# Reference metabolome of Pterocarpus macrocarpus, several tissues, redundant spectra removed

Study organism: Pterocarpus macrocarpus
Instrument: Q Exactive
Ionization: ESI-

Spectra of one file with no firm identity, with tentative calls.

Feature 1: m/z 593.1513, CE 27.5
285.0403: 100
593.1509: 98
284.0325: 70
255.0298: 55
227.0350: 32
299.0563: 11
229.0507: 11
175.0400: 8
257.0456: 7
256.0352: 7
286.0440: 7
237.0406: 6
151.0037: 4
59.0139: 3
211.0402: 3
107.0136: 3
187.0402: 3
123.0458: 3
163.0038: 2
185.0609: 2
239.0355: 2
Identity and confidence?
[M-H]- of C27H30O15; a weak lead is kaempferol-3-O-rutinoside, CC1OC(OCC2OC(Oc3c(-c4ccc(O)cc4)oc4cc(O)cc(O)c4c3=O)C(O)C(O)C2O)C(O)C(O)C1O or something close to it. Likely class: Flavonoids.
Candidates for C27H30O15 [M-H]-, with the chance of each: kaempferol-3-O-rutinoside, CC1OC(OCC2OC(Oc3c(-c4ccc(O)cc4)oc4cc(O)cc(O)c4c3=O)C(O)C(O)C2O)C(O)C(O)C1O 0.66; Kaempferol-3-O-glucoside-3''-rhamnoside, CC1OC(OC2C(O)C(CO)OC(Oc3c(-c4ccc(O)cc4)oc4cc(O)cc(O)c4c3=O)C2O)C(O)C(O)C1O 0.03; Kaempferol-7-O-neohesperidoside, CC1OC(OC2C(Oc3c(-c4ccc(O)cc4)oc4cc(O)cc(O)c4c3=O)OC(CO)C(O)C2O)C(O)C(O)C1O 0.03; something else 0.28
Assigned peaks: 175.0400 C10H7O3-; 227.0350 C13H7O4-; 229.0507 C13H9O4-; 237.0406 C11H9O6-; 257.0456 C14H9O5-; 284.0325 C15H8O6-•; 285.0403 C15H9O6-; 299.0563 C16H11O6-; 593.1509 precursor

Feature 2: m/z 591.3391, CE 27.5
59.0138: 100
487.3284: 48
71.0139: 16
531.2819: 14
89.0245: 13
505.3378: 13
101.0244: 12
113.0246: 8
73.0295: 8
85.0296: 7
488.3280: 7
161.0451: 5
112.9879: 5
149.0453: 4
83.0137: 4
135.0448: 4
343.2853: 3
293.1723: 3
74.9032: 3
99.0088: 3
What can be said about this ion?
C29H51O12-; most likely C29H52O12 as [M-H]-. No structure assigned.
Assigned peaks: 59.0138 C2H3O2-; 71.0139 C3H3O2-; 73.0295 C3H5O2-; 83.0137 C4H3O2-; 85.0296 C4H5O2-; 89.0245 C3H5O3-; 101.0244 C4H5O3-; 112.9879 C4HO4-; 113.0246 C5H5O3-; 149.0453 C5H9O5-; 161.0451 C6H9O5-; 487.3284 C26H47O8- loss of C3H4O4; 531.2819 C26H43O11- loss of C3H8O

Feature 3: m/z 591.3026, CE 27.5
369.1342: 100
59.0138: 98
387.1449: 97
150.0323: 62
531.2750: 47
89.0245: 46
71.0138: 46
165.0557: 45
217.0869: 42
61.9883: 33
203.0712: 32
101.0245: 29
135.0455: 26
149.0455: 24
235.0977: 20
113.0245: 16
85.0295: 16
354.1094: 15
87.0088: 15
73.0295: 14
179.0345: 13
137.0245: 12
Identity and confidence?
Ion formula probably C28H47O13-.
Assigned peaks: 59.0138 C2H3O2-; 71.0138 C3H3O2-; 73.0295 C3H5O2-; 85.0295 C4H5O2-; 87.0088 C3H3O3-; 89.0245 C3H5O3-; 101.0245 C4H5O3-; 113.0245 C5H5O3-; 135.0455 C8H7O2-; 137.0245 C7H5O3-; 149.0455 C5H9O5-; 150.0323 C8H6O3-•; 165.0557 C9H9O3-; 179.0345 C9H7O4-; 203.0712 C12H11O3-; 217.0869 C13H13O3-; 235.0977 C13H15O4-

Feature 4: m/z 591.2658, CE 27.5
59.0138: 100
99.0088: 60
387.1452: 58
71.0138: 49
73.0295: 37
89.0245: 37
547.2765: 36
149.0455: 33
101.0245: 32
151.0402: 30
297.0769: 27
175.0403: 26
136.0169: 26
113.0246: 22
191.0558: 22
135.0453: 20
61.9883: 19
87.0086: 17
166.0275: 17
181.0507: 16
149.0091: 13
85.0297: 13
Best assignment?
Ion formula probably C27H43O14-.
Assigned peaks: 59.0138 C2H3O2-; 71.0138 C3H3O2-; 73.0295 C3H5O2-; 85.0297 C4H5O2-; 87.0086 C3H3O3-; 89.0245 C3H5O3-; 99.0088 C4H3O3-; 101.0245 C4H5O3-; 113.0246 C5H5O3-; 135.0453 C8H7O2-; 136.0169 C7H4O3-•; 149.0091 C4H5O6-; 149.0455 C5H9O5-; 151.0402 C8H7O3-; 166.0275 C8H6O4-•; 175.0403 C10H7O3-; 181.0507 C9H9O4-; 191.0558 C7H11O6-; 297.0769 C17H13O5-; 547.2765 C26H43O12- loss of CO2

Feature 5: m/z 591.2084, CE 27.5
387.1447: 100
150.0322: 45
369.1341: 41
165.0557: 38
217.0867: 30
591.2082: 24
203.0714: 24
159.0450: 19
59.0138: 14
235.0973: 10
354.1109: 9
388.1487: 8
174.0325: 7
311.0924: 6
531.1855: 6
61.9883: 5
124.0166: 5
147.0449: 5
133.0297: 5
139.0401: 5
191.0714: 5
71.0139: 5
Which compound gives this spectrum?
C29H35O13-; most likely C29H36O13 as [M-H]-. No structure assigned.
Assigned peaks: 59.0138 C2H3O2-; 71.0139 C3H3O2-; 133.0297 C8H5O2-; 139.0401 C7H7O3-; 147.0449 C9H7O2-; 150.0322 C8H6O3-•; 159.0450 C10H7O2-; 165.0557 C9H9O3-; 191.0714 C11H11O3-; 203.0714 C12H11O3-; 217.0867 C13H13O3-; 235.0973 C13H15O4-; 311.0924 C18H15O5-; 591.2082 precursor

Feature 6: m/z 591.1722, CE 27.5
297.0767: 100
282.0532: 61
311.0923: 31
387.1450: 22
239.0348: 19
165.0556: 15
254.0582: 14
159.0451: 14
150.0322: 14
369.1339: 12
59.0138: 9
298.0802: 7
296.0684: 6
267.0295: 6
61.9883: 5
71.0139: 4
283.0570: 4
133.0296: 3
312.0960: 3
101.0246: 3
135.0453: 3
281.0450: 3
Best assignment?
Composition C28H31O14-; not identified further.
Assigned peaks: 59.0138 C2H3O2-; 71.0139 C3H3O2-; 150.0322 C8H6O3-•; 159.0451 C10H7O2-; 165.0556 C9H9O3-; 254.0582 C15H10O4-•; 282.0532 C16H10O5-•; 387.1450 C21H23O7-

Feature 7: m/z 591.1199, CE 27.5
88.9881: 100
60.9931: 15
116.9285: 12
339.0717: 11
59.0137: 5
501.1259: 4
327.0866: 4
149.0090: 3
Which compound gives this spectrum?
Ion formula probably C23H27O18-.
Assigned peaks: 59.0137 C2H3O2-; 60.9931 CHO3-; 88.9881 C2HO4-; 501.1259 C21H25O14- loss of C2H2O4

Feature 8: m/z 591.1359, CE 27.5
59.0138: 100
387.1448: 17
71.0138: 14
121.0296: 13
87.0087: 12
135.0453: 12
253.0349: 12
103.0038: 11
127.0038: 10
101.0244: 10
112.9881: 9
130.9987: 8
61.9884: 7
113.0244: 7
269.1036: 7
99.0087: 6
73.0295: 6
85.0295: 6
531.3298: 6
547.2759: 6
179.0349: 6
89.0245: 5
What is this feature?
Ion formula probably C27H27O15-.
Assigned peaks: 59.0138 C2H3O2-; 71.0138 C3H3O2-; 73.0295 C3H5O2-; 85.0295 C4H5O2-; 87.0087 C3H3O3-; 89.0245 C3H5O3-; 99.0087 C4H3O3-; 101.0244 C4H5O3-; 103.0038 C3H3O4-; 112.9881 C4HO4-; 113.0244 C5H5O3-; 121.0296 C7H5O2-; 127.0038 C5H3O4-; 130.9987 C4H3O5-; 135.0453 C8H7O2-; 179.0349 C9H7O4-; 269.1036 C13H17O6-

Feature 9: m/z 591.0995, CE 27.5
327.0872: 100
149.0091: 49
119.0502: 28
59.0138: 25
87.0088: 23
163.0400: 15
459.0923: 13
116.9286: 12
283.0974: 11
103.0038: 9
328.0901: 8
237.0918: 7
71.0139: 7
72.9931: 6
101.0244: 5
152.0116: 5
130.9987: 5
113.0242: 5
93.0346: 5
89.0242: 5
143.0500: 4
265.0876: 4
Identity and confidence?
C26H23O16-; most likely C26H24O16 as [M-H]-. No structure assigned.
Candidates for C26H24O16 [M-H]-, with the chance of each: O=C(O)C(O)C(OC(=O)C1C(c2ccc(O)cc2)C(C(=O)OC(C(=O)O)C(O)C(=O)O)C1c1ccc(O)cc1)C(=O)O (in silico) 0.18; something else 0.82
Assigned peaks: 59.0138 C2H3O2-; 71.0139 C3H3O2-; 72.9931 C2HO3-; 87.0088 C3H3O3-; 89.0242 C3H5O3-; 93.0346 C6H5O-; 101.0244 C4H5O3-; 103.0038 C3H3O4-; 113.0242 C5H5O3-; 119.0502 C8H7O-; 130.9987 C4H3O5-; 143.0500 C10H7O-; 149.0091 C4H5O6-; 163.0400 C9H7O3-; 237.0918 C16H13O2-; 265.0876 C17H13O3-; 283.0974 C17H15O4-

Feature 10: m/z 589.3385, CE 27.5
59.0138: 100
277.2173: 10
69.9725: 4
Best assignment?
Ion formula probably C33H49O9-.
Assigned peaks: 59.0138 C2H3O2-; 277.2173 C18H29O2-

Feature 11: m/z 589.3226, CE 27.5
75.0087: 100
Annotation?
Ion formula probably C29H49O12-.
Assigned peaks: 75.0087 C2H3O3-

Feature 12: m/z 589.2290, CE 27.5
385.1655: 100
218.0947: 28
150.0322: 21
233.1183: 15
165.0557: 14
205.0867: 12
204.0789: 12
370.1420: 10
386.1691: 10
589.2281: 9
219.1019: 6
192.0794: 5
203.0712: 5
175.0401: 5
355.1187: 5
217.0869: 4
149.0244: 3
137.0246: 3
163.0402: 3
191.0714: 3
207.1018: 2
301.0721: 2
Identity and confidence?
C30H37O12-; most likely C30H38O12 as [M-H]-. No structure assigned.

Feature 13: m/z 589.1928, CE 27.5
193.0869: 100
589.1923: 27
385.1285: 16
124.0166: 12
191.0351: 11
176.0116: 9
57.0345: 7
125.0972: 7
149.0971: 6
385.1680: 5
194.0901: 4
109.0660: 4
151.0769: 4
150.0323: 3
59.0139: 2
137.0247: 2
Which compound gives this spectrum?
Ion formula probably C29H33O13-.
Assigned peaks: 57.0345 C3H5O-; 109.0660 C7H9O-; 124.0166 C6H4O3-•; 125.0972 C8H13O-; 149.0971 C10H13O-; 191.0351 C10H7O4-; 193.0869 C11H13O3-; 589.1923 precursor

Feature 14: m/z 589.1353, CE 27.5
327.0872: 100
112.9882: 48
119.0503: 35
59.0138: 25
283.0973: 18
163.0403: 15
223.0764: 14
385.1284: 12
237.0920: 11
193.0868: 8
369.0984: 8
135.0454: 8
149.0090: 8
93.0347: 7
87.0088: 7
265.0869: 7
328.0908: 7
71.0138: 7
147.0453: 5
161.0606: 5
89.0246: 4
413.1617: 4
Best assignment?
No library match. No confident formula. Low-mass fragments fit 119.0503 C8H7O-, 93.0347 C6H5O-, 87.0088 C3H3O3-, 71.0138 C3H3O2-, 59.0138 C2H3O2-.

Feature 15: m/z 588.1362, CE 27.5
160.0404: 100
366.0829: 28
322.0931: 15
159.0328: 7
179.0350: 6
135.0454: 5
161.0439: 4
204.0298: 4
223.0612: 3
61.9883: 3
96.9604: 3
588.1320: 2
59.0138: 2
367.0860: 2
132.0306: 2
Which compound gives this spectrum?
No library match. Formula candidates: C19H30N3O16S- (score 0.24, explains 100%).

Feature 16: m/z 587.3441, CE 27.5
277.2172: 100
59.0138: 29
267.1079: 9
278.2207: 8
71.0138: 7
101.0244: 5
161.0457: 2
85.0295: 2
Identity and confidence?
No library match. No confident formula. Low-mass fragments fit 101.0244 C4H5O3-, 71.0138 C3H3O2-, 59.0138 C2H3O2-.

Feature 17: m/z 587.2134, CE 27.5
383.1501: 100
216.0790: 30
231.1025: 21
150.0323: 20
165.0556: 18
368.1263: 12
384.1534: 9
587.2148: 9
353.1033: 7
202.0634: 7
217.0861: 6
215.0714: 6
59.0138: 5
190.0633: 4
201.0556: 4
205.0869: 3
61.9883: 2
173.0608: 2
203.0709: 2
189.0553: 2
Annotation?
Ion formula probably C30H35O12-.
Assigned peaks: 59.0138 C2H3O2-; 150.0323 C8H6O3-•; 165.0556 C9H9O3-; 215.0714 C13H11O3-; 216.0790 C13H12O3-•; 231.1025 C14H15O3-; 353.1033 C20H17O6-; 383.1501 C22H23O6-; 587.2148 precursor

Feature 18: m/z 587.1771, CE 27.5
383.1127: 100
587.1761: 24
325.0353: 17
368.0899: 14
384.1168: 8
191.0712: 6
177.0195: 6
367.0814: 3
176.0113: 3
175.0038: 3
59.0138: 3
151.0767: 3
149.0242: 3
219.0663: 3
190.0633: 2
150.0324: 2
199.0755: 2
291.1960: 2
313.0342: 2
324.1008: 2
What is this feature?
C29H31O13-; most likely C29H32O13 as [M-H]-. No structure assigned.

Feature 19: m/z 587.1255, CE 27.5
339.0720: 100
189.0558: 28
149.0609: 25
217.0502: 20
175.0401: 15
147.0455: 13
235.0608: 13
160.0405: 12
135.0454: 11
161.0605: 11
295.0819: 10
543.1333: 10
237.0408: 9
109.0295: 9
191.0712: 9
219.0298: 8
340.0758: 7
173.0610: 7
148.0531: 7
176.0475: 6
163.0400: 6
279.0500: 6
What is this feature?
Ion formula probably C24H27O17-.

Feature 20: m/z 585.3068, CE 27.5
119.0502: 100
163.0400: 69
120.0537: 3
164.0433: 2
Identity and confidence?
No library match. Formula candidates: C33H45O9- (score 0.83, explains 85%). The first would be C33H46O9 as [M-H]-. Assuming C33H45O9-: assigned ions: 163.0400 C9H7O3-, 119.0502 C8H7O-.

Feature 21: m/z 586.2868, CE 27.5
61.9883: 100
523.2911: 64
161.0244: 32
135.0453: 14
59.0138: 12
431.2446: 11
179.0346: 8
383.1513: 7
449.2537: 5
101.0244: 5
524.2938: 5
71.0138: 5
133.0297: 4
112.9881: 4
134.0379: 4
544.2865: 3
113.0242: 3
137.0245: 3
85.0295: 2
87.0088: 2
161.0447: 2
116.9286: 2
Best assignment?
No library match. No confident formula. Low-mass fragments fit 101.0244 C4H5O3-, 59.0138 C2H3O2-.

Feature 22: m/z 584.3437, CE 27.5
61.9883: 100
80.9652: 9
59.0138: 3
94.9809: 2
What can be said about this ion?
Ion formula probably C30H50NO10-.
